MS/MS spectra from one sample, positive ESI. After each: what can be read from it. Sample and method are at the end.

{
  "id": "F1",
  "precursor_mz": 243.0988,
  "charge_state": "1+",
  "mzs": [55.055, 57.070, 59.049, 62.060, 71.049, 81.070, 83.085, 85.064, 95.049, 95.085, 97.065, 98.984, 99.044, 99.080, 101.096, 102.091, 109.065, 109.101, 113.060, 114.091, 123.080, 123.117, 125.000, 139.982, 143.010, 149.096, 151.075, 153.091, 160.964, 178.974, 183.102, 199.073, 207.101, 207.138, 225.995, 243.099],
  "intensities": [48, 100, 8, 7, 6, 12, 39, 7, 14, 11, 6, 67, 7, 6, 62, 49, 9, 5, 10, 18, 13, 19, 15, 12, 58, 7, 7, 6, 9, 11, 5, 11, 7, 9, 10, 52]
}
Tentatively 2-butoxyethyl 2-hydroxyethyl hydrogen phosphate, CCCCOCCOP(=O)(O)OCCO (C8H19O6P, [M+H]+). Likely class: Organic phosphoric acids and derivatives. RT = 1.3 min.
Peak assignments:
  243.099 precursor
  199.073 C6H16O5P+
  143.010 C2H8O5P+
  125.000 C2H6O4P+
  123.080 C8H11O+
  113.060 C6H9O2+
  109.101 C8H13+
  109.065 C7H9O+
  101.096 C6H13O+
  99.080 C6H11O+
  99.044 C5H7O2+
  98.984 H4O4P+
  97.065 C6H9O+
  95.085 C7H11+
  95.049 C6H7O+
  85.064 C5H9O+
  83.085 C6H11+
  81.070 C6H9+
  71.049 C4H7O+
  59.049 C3H7O+
  57.070 C4H9+
  55.055 C4H7+
Candidates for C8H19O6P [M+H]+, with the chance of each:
  2-butoxyethyl 2-hydroxyethyl hydrogen phosphate, CCCCOCCOP(=O)(O)OCCO: 0.69
  2-(2-butoxyethoxy)ethyl dihydrogen phosphate, CCCCOCCOCCOP(=O)(O)O: 0.05
  something else: 0.26

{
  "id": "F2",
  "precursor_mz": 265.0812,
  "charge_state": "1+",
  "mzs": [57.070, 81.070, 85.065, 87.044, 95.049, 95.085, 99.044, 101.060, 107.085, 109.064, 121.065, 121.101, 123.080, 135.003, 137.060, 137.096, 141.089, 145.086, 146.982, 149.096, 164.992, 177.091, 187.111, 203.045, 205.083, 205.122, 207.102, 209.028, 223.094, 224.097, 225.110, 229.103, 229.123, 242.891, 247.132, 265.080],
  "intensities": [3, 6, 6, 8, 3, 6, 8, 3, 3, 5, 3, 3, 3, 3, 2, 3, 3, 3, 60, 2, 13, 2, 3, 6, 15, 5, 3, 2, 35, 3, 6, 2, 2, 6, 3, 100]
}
Ion formula probably C8H19NaO6P+. RT = 1.3 min.
Peak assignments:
  265.080 precursor
  203.045 C6H13NaO4P+
  164.992 C2H7NaO5P+
  146.982 C2H5NaO4P+
  145.086 C7H13O3+
  141.089 C6H14NaO2+
  137.060 C8H9O2+
  123.080 C8H11O+
  121.065 C8H9O+
  109.064 C7H9O+
  107.085 C8H11+
  101.060 C5H9O2+
  99.044 C5H7O2+
  95.085 C7H11+
  95.049 C6H7O+
  87.044 C4H7O2+
  85.065 C5H9O+
  81.070 C6H9+
  57.070 C4H9+
Candidates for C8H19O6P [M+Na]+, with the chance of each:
  2-butoxyethyl 2-hydroxyethyl hydrogen phosphate, CCCCOCCOP(=O)(O)OCCO: 0.13
  something else: 0.87

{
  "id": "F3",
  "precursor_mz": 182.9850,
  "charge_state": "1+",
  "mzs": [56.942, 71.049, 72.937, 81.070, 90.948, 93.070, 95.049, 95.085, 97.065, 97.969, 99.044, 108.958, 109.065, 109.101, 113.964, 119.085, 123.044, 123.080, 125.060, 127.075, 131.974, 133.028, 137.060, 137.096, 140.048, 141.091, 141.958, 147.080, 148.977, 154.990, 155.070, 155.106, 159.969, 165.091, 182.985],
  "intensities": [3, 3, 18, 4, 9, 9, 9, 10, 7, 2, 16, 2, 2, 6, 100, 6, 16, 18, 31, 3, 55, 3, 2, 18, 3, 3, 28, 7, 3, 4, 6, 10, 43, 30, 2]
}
Likely iron adduct ion: FeC5H7N2O2+. RT = 1.3 min

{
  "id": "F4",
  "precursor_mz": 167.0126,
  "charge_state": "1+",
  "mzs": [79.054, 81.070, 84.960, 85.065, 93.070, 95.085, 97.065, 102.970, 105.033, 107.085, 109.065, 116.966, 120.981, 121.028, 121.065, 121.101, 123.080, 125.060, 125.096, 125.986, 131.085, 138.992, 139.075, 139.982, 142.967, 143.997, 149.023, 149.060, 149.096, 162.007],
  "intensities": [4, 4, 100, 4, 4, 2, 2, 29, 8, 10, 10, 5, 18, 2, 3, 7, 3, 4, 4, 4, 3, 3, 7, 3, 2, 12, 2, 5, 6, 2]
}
Likely inorganic or metal-containing ion. RT = 1.3 min

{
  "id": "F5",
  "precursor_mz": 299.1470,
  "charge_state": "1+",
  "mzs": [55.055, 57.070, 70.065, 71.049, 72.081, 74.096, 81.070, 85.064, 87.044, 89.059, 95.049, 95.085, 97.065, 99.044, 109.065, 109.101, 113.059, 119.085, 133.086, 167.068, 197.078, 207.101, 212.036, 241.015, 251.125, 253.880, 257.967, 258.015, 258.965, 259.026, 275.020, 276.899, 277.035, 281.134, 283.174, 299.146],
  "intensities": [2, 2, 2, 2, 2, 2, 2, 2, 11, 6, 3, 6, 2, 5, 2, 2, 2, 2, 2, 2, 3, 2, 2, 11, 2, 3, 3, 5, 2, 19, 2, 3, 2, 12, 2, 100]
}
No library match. Formula: undetermined. By mass alone: 133.086 C6H13O3+, 119.085 C9H11+, 113.059 C6H9O2+, 109.101 C8H13+, 109.065 C7H9O+, 99.044 C5H7O2+, 97.065 C6H9O+, 95.085 C7H11+, 95.049 C6H7O+, 89.059 C4H9O2+, 87.044 C4H7O2+, 85.064 C5H9O+, 81.070 C6H9+, 74.096 C4H12N+, 72.081 C4H10N+, 71.049 C4H7O+, 70.065 C4H8N+, 57.070 C4H9+, 55.055 C4H7+. Commonly read as 89.059 (polyethylene glycol unit), though other structures fit. RT = 1.3 min

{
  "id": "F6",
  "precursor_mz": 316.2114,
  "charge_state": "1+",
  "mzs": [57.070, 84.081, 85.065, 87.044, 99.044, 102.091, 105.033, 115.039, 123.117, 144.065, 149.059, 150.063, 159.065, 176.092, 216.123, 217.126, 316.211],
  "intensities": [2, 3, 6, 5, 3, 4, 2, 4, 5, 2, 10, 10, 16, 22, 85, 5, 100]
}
Tentatively COC(=O)CCC(=O)OCCN1C(C)(C)CC(O)CC1(C)C (C16H29NO5, [M+H]+). RT = 1.3 min.
Peak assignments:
  316.211 precursor
  216.123 C10H18NO4+
  176.092 C7H14NO4+
  159.065 C7H11O4+
  149.059 C9H9O2+
  123.117 C9H15+
  115.039 C5H7O3+
  102.091 C5H12NO+
  87.044 C4H7O2+
  85.065 C5H9O+
Candidates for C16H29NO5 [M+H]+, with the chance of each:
  COC(=O)CCC(=O)OCCN1C(C)(C)CC(O)CC1(C)C: 0.64
  C=C(CC(=O)OC)OOCCN1C(C)(C)CC(O)CC1(C)C: 0.06
  COC(=O)CCC(=O)OCCN1C(C)(C)CCC(O)C1(C)C: 0.03
  something else: 0.27

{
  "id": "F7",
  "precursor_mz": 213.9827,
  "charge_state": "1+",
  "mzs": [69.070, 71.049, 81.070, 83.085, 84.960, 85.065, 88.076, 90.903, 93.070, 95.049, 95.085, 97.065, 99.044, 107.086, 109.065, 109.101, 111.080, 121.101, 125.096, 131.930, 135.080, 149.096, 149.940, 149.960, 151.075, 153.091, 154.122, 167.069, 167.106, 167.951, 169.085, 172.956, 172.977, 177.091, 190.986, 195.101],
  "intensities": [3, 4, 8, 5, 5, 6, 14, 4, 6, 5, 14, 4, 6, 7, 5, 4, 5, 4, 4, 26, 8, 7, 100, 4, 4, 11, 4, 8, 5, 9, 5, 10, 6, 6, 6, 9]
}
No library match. Formula: undetermined. RT = 1.3 min

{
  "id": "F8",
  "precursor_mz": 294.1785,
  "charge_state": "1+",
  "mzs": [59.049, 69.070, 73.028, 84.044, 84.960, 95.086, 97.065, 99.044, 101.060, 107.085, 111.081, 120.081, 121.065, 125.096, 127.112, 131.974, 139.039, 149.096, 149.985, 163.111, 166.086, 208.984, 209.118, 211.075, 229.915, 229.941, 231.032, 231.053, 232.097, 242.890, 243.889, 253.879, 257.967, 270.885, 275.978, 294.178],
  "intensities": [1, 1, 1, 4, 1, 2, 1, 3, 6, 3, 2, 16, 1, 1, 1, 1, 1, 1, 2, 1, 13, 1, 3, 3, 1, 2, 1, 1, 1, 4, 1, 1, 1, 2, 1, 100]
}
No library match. Formula: undetermined. By mass alone: 127.112 C8H15O+, 125.096 C8H13O+, 111.081 C7H11O+, 107.085 C8H11+, 101.060 C5H9O2+, 99.044 C5H7O2+, 97.065 C6H9O+, 95.086 C7H11+, 84.044 C4H6NO+, 73.028 C3H5O2+, 69.070 C5H9+, 59.049 C3H7O+. Commonly read as 84.044 (glutamate or glutamine fragment), though other structures fit. RT = 1.3 min

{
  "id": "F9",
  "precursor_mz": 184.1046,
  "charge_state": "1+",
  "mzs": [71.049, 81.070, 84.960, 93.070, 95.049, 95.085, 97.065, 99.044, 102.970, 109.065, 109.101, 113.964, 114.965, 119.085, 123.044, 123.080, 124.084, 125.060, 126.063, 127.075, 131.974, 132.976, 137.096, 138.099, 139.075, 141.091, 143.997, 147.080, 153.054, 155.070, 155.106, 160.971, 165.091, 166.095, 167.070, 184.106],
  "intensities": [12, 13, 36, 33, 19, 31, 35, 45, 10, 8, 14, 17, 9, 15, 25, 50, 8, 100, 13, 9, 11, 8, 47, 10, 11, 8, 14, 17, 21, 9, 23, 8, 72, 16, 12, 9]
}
Likely formula C10H14O3 ([M+H]+, ion C10H15O3+). The selected precursor is its M+1 isotope peak. RT = 1.4 min

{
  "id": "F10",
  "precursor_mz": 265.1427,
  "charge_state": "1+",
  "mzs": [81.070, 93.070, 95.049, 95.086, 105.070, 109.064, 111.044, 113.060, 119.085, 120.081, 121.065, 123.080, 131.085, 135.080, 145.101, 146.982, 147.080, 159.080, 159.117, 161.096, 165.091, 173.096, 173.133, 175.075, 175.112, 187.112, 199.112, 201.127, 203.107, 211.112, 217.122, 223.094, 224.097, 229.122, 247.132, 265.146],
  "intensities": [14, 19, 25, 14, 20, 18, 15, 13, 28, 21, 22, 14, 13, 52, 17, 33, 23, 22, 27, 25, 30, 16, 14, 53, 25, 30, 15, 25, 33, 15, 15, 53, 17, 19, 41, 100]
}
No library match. Formula: undetermined. Neutral losses: H2O to 247.132, 2 H2O to 229.122, CH2O2 + H2O to 201.127, C6H10O4 to 119.085. By mass alone: 165.091 C10H13O2+, 159.117 C12H15+, 145.101 C11H13+, 135.080 C9H11O+, 131.085 C10H11+, 123.080 C8H11O+, 121.065 C8H9O+, 120.081 C8H10N+, 119.085 C9H11+, 113.060 C6H9O2+, 111.044 C6H7O2+, 109.064 C7H9O+, 105.070 C8H9+, 95.086 C7H11+, 95.049 C6H7O+, 93.070 C7H9+, 81.070 C6H9+. Commonly read as 120.081 (phenylalanine immonium), though other structures fit. RT = 1.4 min

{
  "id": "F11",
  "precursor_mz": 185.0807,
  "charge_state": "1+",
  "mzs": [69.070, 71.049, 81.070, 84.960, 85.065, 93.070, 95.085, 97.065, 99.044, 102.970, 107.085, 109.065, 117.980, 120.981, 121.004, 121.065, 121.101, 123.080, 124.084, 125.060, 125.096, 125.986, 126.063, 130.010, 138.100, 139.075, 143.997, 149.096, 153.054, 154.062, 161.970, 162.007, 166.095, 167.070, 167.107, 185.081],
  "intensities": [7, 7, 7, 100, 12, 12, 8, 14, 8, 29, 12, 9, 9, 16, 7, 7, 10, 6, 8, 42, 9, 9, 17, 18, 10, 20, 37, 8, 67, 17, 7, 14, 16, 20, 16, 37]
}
Likely formula C9H12O4 ([M+H]+, ion C9H13O4+). Much of the strong signal is not assigned to this ion. RT = 1.4 min

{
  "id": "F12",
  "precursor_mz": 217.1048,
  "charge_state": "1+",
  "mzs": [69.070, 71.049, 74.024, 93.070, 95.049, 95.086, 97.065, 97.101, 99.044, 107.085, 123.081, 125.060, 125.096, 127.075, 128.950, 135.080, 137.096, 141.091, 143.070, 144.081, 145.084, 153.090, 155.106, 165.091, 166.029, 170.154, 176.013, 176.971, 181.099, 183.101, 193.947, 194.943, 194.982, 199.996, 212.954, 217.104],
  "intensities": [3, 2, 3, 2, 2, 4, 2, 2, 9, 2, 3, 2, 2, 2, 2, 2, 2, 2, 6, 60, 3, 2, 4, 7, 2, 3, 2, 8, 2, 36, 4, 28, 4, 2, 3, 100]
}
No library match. Formula: undetermined. By mass alone: 155.106 C9H15O2+, 143.070 C7H11O3+. RT = 1.4 min

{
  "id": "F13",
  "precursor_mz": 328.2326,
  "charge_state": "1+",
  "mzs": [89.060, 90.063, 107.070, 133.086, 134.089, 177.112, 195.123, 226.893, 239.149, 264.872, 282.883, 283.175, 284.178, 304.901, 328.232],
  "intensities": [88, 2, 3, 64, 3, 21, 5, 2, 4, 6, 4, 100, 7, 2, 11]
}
Tentatively CCOCCOCCOCCOCCOCCOCCO (C14H30O7, [M+NH4]+). Likely class: Organooxygen compounds. RT = 1.4 min.
Peak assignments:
  328.232 precursor
  283.175 C12H27O7+
  195.123 C8H19O5+
  177.112 C8H17O4+
  133.086 C6H13O3+
  89.060 C4H9O2+
Candidates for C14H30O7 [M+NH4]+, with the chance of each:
  CCOCCOCCOCCOCCOCCOCCO: 0.62
  something else: 0.38

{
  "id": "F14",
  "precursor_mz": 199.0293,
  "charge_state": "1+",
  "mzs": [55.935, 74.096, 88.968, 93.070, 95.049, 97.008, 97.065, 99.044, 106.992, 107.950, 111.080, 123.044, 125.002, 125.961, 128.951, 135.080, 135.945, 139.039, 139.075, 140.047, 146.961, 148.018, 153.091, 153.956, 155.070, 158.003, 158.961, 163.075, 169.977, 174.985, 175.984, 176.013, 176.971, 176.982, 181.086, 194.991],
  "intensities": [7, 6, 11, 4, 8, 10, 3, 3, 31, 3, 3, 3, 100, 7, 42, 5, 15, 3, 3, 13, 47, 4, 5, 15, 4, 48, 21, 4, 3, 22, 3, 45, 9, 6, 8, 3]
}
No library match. Formula: undetermined. RT = 1.5 min

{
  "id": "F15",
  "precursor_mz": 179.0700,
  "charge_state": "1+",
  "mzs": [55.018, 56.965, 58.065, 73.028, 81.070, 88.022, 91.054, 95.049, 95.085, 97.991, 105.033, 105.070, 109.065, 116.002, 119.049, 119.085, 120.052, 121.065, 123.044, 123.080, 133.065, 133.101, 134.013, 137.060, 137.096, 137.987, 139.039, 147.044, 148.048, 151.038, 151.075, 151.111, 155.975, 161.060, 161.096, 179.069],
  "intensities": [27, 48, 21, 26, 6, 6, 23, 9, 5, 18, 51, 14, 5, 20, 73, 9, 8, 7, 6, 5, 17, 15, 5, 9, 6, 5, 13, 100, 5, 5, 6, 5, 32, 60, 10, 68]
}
Likely formula C10H10O3 ([M+H]+, ion C10H11O3+). RT = 1.5 min.
Peak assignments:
  179.069 precursor
  161.060 C10H9O2+
  151.075 C9H11O2+
  151.038 C8H7O3+
  147.044 C9H7O2+
  139.039 C7H7O3+
  137.060 C8H9O2+
  133.065 C9H9O+
  123.080 C8H11O+
  123.044 C7H7O2+
  121.065 C8H9O+
  119.049 C8H7O+
  109.065 C7H9O+
  105.070 C8H9+
  105.033 C7H5O+
  95.085 C7H11+
  95.049 C6H7O+
  91.054 C7H7+
  81.070 C6H9+
  73.028 C3H5O2+
  55.018 C3H3O+

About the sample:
Acquired on: Q Exactive
Run type: pooled QC
Method: C18 positive ESI Q Exactive Plus
Project: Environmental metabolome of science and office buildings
